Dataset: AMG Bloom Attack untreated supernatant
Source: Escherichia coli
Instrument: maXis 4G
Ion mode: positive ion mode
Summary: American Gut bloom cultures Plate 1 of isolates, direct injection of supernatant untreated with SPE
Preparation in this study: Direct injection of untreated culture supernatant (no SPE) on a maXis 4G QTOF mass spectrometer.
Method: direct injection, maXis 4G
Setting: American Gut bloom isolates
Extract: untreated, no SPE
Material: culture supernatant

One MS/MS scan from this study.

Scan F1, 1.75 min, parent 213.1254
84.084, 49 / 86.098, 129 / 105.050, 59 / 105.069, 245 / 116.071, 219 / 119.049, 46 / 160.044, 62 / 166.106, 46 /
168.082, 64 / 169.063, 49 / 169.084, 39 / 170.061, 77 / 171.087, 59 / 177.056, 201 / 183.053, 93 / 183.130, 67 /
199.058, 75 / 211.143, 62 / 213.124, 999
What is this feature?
By mass alone: 116.071 C5H10NO2+, 105.069 C8H9+. Formula: undetermined. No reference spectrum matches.
